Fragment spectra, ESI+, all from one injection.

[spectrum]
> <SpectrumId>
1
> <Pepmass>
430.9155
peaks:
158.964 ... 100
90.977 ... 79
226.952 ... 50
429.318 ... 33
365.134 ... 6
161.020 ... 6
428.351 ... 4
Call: Likely salt cluster ion: C6H6O12Na7+. It comes off at 12.1 min.

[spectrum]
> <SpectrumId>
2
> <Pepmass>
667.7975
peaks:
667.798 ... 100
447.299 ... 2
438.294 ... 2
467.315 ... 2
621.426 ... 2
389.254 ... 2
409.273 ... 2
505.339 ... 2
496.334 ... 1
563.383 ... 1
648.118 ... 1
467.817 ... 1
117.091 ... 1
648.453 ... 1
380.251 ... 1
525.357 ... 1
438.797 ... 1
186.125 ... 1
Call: Likely inorganic or metal-containing ion. This scan alone may not settle the call. It comes off at 11.2 min.

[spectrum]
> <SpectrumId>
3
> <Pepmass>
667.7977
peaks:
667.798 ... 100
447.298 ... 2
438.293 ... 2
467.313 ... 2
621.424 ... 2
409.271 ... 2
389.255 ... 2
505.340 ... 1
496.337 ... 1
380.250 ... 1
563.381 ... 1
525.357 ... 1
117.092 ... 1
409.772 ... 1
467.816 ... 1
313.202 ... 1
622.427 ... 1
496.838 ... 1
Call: Likely inorganic or metal-containing ion. This scan alone may not settle the call. It comes off at 11.2 min.

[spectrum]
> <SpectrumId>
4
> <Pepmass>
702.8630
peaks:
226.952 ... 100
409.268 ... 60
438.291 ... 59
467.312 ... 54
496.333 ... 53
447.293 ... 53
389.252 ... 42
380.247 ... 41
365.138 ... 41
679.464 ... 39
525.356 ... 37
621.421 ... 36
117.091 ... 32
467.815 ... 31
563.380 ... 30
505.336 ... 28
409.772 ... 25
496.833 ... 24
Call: Likely salt cluster ion: C7H14O21P2Na9+. This scan alone may not settle the call. It comes off at 11.9 min.

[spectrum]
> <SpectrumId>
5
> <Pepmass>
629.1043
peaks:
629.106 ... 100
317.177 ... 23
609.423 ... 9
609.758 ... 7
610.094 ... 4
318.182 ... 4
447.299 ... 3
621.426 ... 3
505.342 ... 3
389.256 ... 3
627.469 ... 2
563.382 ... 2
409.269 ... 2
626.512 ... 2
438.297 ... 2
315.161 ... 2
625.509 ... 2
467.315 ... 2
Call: Likely inorganic or metal-containing ion. This scan alone may not settle the call. It comes off at 10.6 min.

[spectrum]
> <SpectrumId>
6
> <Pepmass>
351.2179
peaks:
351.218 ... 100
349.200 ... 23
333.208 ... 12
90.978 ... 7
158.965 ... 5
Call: Ion formula probably C18H32NaO5+. This scan alone may not settle the call. It comes off at 11.2 min.

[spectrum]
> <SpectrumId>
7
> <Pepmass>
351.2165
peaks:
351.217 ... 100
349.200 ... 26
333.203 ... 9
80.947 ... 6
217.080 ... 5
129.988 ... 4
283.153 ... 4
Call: Ion formula probably C18H32NaO5+. This scan alone may not settle the call. It comes off at 11.3 min.

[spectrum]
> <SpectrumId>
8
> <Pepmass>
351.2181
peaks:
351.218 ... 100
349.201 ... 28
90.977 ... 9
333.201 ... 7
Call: Ion formula probably C18H32NaO5+. This scan alone may not settle the call. It comes off at 11.1 min.

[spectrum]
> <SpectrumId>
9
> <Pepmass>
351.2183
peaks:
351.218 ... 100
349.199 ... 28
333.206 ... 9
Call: Ion formula probably C18H32NaO5+. This scan alone may not settle the call. It comes off at 11.0 min.

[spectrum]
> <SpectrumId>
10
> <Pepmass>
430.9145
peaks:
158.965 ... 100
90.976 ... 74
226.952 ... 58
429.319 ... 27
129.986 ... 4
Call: Likely inorganic or metal-containing ion. It comes off at 12.1 min.

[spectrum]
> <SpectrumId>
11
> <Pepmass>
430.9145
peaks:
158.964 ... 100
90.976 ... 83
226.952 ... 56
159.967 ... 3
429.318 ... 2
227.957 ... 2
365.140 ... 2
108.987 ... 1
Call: Likely inorganic or metal-containing ion. It comes off at 12.2 min.

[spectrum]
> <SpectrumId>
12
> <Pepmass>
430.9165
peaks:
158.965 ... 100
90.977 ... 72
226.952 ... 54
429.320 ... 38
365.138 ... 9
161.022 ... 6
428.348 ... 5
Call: Likely inorganic or metal-containing ion. It comes off at 11.6 min.

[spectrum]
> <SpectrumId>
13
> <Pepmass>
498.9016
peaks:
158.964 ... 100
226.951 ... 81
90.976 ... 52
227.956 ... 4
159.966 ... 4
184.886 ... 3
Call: Likely salt cluster ion: C7H3O10F6Na6+. It comes off at 12.2 min.

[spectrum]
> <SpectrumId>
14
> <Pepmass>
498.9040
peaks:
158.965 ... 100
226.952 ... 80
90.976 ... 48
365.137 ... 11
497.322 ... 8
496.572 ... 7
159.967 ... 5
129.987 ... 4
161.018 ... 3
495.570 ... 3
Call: Likely salt cluster ion: C7H3O10F6Na6+. It comes off at 11.8 min.

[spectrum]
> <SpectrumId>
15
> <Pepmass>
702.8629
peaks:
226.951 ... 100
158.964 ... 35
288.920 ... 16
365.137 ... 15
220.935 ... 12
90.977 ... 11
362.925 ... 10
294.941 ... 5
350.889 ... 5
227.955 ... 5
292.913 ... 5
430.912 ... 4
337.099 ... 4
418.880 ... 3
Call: Likely salt cluster ion: C7H14O21P2Na9+. It comes off at 12.2 min.

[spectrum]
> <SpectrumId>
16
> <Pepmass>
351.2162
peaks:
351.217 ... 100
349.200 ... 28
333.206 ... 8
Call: Ion formula probably C18H32NaO5+. This scan alone may not settle the call. It comes off at 11.6 min.

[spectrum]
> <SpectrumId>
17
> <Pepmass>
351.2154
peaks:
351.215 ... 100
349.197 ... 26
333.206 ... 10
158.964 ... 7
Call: Ion formula probably C18H32NaO5+. This scan alone may not settle the call. It comes off at 11.7 min.

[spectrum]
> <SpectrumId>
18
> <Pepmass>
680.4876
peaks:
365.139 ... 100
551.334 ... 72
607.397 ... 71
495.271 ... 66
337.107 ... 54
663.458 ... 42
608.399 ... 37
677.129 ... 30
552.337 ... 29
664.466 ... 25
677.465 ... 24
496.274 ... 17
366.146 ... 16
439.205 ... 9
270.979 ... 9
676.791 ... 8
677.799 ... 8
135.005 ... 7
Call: Ion formula probably C42H67NO4P+. This ion alone may not settle the call. It comes off at 11.4 min.
Peak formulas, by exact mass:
- m/z 439.205 C26H32O4P+
- m/z 495.271 C30H40O4P+ (C12H27N lost)
- m/z 551.334 C34H48O4P+ (C8H19N lost)
- m/z 607.397 C38H56O4P+ (C4H11N lost)
- m/z 663.458 C42H64O4P+ (NH3 lost)

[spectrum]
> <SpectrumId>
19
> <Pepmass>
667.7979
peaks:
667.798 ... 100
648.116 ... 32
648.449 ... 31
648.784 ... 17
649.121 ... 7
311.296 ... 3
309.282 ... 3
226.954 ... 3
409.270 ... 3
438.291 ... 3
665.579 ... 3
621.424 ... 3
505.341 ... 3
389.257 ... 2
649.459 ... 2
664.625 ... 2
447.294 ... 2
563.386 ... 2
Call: Likely inorganic or metal-containing ion. This scan alone may not settle the call. It comes off at 11.1 min.

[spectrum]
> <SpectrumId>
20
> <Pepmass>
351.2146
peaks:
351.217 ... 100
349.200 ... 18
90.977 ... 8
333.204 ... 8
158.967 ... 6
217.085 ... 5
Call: Ion formula probably C18H32NaO5+. This scan alone may not settle the call. It comes off at 11.5 min.

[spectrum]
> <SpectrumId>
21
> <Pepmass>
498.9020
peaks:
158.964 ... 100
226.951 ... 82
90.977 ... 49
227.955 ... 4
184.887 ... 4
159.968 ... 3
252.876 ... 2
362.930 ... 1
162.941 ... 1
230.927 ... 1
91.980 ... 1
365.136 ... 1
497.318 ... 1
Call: Likely salt cluster ion: C7H3O10F6Na6+. It comes off at 12.2 min.

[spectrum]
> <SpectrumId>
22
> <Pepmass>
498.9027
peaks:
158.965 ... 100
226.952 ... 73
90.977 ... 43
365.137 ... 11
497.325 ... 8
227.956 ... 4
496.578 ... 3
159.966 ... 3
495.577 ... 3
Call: Likely salt cluster ion: C7H3O10F6Na6+. It comes off at 11.9 min.

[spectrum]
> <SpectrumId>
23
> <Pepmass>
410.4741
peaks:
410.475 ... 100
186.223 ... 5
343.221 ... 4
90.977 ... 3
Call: Ion formula probably C28H60N+. It comes off at 11.8 min.

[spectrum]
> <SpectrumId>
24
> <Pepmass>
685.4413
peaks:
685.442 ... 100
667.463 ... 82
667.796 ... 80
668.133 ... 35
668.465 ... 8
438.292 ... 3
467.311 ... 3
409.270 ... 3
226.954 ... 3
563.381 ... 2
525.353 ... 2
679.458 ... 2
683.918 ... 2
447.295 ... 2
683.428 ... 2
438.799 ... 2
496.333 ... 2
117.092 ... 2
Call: Ion formula probably C42H63NaO4P+. This ion alone may not settle the call. Much of the strong signal is not assigned to this ion. It comes off at 11.4 min.

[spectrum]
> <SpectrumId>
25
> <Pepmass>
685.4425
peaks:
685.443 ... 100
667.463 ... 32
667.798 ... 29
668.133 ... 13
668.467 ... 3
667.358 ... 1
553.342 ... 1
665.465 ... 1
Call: Ion formula probably C42H63NaO4P+. This ion alone may not settle the call. It comes off at 11.3 min.

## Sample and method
Organism or sample type: Homo sapiens
MS platform: impact
Preparation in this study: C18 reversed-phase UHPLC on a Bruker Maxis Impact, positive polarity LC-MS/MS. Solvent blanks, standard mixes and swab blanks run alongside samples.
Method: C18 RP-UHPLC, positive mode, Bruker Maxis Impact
Material: Stool
Data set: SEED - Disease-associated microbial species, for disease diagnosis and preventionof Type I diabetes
Tags: SEED Grants, GNPS, Metabolomics, Type 1 Diabetes
